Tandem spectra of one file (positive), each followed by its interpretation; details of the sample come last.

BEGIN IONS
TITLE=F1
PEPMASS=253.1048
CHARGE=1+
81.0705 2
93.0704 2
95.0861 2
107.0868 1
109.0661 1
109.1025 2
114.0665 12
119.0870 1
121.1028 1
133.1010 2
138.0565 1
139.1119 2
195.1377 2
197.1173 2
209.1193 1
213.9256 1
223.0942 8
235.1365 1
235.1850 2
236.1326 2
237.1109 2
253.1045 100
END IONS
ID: Mass differences fit CH2O to 223.0942. Ion formula C11H18NaO5+; adduct and structure open. Another ion of the same compound would help confirm this. RT 2.6 min.

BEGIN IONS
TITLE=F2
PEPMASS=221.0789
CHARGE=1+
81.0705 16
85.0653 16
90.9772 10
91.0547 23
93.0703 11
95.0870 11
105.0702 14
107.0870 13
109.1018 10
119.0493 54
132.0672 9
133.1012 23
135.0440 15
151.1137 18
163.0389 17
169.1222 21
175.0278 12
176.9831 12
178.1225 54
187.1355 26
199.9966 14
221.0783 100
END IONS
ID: Ion formula C10H14NaO4+; adduct and structure open. This scan alone may not settle the call. RT 2.4 min.

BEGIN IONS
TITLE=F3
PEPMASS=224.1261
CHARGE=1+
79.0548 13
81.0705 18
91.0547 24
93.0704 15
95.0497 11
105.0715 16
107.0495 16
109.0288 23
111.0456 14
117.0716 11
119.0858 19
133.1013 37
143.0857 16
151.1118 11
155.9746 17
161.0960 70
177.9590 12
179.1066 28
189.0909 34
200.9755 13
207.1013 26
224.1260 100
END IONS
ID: Ion formula C10H19NNaO3+; adduct and structure open. Another ion of the same compound would help confirm this. RT 2.6 min.

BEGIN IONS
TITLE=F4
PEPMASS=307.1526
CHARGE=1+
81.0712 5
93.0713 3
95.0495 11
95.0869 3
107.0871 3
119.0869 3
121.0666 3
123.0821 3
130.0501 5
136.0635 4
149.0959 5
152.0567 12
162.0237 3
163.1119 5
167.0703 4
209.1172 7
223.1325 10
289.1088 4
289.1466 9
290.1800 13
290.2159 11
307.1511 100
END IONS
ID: Tentative composition C15H24NaO5+. This scan alone may not settle the call. RT 2.4 min.

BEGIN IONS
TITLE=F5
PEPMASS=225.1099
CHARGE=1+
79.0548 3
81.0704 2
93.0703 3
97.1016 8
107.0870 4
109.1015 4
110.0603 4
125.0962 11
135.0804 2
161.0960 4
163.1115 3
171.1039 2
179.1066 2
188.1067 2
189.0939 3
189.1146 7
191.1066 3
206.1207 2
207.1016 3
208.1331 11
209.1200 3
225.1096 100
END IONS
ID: By mass alone: 125.0962 C8H13O+, 109.1015 C8H13+, 97.1016 C7H13+, 81.0704 C6H9+. RT 2.5 min.

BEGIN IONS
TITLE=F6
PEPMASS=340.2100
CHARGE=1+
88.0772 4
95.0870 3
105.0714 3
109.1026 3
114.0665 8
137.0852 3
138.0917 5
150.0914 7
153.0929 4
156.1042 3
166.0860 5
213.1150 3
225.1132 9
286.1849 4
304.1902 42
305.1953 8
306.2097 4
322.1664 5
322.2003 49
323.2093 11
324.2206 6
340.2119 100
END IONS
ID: Mass differences fit H2O to 322.2003, 2 H2O to 304.1902. Tentative composition C16H31NNaO5+. Another ion of the same compound would help confirm this. RT 2.4 min.

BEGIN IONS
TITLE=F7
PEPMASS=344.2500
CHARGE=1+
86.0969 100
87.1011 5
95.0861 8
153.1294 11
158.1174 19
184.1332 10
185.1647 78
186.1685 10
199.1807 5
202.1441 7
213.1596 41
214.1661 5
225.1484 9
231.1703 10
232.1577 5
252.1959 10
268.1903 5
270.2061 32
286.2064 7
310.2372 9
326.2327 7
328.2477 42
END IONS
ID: By mass alone: 95.0861 C7H11+, 86.0969 C5H12N+. RT 2.3 min.

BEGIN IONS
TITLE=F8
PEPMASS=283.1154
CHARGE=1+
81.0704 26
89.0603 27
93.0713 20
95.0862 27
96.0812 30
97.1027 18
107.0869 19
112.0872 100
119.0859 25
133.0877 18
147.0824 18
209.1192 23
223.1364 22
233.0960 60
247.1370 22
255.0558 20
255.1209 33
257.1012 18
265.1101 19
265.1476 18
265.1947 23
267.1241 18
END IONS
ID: Mass differences fit CO to 255.1209. By mass alone: 119.0859 C9H11+, 112.0872 C5H10N3+, 96.0812 C6H10N+, 95.0862 C7H11+, 89.0603 C4H9O2+, 81.0704 C6H9+. RT 2.5 min.

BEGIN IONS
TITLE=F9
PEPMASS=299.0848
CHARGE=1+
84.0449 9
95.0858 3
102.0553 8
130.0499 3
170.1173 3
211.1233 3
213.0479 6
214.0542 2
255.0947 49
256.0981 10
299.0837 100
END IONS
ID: Mass differences fit CO2 to 255.0947. Tentative composition C16H15N2O2S+. This scan alone may not settle the call. Estimated probability 0.71. RT 2.3 min.

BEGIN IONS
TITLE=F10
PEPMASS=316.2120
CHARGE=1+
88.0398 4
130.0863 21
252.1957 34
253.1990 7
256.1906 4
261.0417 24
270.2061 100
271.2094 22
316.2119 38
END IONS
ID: Mass differences fit CH2O2 to 270.2061, CH2O2 + H2O to 252.1957. Ion C16H30NO5+, likely [M+H]+ of C16H29NO5; structure open. Likely class: Carboxylic acids and derivatives. Estimated probability 0.86. RT 2.6 min.

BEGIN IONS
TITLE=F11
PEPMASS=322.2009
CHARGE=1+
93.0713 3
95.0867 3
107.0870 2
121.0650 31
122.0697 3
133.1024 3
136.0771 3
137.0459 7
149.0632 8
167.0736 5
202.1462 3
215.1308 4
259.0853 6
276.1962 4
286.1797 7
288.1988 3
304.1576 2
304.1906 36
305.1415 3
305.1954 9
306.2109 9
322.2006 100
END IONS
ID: Mass differences fit H2O to 304.1906, 2 H2O to 286.1797, CH2O2 to 276.1962. Ion C18H28NO4+, likely [M+H]+ of C18H27NO4; structure open. Estimated probability 0.73. RT 2.6 min.

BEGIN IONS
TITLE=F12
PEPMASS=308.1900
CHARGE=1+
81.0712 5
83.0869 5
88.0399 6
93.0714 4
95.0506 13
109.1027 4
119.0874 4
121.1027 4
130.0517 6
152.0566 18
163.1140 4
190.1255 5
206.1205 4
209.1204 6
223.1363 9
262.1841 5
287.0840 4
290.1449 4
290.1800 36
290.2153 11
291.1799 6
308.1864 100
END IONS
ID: Mass differences fit H2O to 290.1800, CH2O2 to 262.1841. By mass alone: 88.0399 C3H6NO2+. RT 2.4 min.

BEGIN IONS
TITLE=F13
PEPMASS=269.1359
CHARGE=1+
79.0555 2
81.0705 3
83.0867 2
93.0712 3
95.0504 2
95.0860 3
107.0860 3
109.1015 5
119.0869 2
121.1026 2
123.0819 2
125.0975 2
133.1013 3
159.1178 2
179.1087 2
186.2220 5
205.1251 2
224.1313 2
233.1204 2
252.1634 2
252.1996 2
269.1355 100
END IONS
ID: By mass alone: 109.1015 C8H13+, 107.0860 C8H11+, 95.0860 C7H11+, 81.0705 C6H9+. RT 2.6 min.

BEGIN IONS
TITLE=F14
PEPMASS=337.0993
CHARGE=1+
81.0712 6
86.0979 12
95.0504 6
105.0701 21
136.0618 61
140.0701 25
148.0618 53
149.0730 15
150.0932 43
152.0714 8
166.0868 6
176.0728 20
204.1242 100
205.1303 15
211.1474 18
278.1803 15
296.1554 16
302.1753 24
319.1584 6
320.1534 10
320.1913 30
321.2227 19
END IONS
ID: By mass alone: 166.0868 C9H12NO2+, 148.0618 C6H6N5+, 136.0618 C5H6N5+, 105.0701 C8H9+. RT 2.4 min.

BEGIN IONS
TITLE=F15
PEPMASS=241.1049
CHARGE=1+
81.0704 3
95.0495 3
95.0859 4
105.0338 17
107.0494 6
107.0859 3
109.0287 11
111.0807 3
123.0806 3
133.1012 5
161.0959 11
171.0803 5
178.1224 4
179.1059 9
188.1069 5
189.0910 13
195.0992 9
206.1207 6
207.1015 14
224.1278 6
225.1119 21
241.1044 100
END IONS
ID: Mass differences fit CH2O2 to 195.0992. Ion formula C10H18NaO5+; adduct and structure open. Another ion of the same compound would help confirm this. RT 2.5 min.

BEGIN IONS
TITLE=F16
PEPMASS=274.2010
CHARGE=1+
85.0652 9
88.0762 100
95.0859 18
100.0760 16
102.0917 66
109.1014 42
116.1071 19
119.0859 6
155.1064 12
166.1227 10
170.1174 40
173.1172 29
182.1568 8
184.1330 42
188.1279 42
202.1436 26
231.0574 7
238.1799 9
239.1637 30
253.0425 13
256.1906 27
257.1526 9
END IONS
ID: Mass differences fit H2O to 256.1906, H2O + NH3 to 239.1637. Ion formula C14H28NO4+; adduct and structure open. This scan alone may not settle the call. Estimated probability 0.93. RT 2.3 min.

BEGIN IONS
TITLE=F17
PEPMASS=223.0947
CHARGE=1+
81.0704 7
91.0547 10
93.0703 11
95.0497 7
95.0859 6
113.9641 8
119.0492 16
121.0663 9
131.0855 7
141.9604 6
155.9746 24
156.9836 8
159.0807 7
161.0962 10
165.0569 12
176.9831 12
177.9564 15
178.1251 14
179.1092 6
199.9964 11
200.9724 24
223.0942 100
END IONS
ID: Tentative composition C10H16NaO4+. Another ion of the same compound would help confirm this. RT 2.3 min.

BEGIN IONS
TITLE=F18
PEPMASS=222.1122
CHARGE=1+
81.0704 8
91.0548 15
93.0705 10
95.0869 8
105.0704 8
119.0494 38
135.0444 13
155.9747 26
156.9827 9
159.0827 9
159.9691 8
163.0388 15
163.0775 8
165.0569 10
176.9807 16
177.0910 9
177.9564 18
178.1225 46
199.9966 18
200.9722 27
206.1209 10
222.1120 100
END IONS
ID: Mass differences fit CO2 to 178.1225, CH3NO to 177.0910, C3H9N to 163.0388, C5H7NO3 to 93.0705. Ion formula C12H16NO3+; adduct and structure open. RT 2.5 min.

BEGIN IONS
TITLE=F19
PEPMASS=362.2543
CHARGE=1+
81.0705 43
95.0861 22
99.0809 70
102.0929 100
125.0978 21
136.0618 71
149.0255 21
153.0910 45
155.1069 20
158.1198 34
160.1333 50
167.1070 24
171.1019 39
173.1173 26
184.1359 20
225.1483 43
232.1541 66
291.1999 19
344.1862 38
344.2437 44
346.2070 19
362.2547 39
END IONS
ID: Mass differences fit H2O to 344.2437. By mass alone: 173.1173 C9H17O3+, 171.1019 C9H15O3+, 160.1333 C8H18NO2+, 155.1069 C9H15O2+, 136.0618 C5H6N5+, 99.0809 C6H11O+, 95.0861 C7H11+, 81.0705 C6H9+. RT 2.5 min.

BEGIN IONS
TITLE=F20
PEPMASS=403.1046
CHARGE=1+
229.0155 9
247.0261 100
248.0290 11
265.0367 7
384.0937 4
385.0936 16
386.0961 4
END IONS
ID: Likely iron adduct ion: FeC16H27O8+. Estimated probability 0.64. RT 2.3 min.

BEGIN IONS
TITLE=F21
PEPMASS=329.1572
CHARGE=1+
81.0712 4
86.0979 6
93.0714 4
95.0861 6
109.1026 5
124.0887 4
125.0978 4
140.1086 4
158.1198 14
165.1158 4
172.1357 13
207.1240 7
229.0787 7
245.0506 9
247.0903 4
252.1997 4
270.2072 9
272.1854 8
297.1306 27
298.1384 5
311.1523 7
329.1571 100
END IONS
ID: Mass differences fit CH4O to 297.1306. By mass alone: 95.0861 C7H11+. RT 2.5 min.

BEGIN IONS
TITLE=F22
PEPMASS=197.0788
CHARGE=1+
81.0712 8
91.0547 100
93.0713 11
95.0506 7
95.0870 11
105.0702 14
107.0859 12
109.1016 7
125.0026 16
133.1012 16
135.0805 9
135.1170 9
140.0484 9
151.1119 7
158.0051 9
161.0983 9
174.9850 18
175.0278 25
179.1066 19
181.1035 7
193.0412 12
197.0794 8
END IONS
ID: Tentative composition C8H14NaO4+. This scan alone may not settle the call. RT 2.4 min.

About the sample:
Source given for the study: Homo sapiens
Mass spectrometer: Q Exactive
Preparation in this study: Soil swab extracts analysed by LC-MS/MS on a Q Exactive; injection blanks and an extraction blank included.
Time: 16 days since placement
Health: post rupture
Treatment: corpse decomposition
Setting: pine forest
Material: soil beneath corpse left hip
Project: Soil from Forensics Body Decomposition Project
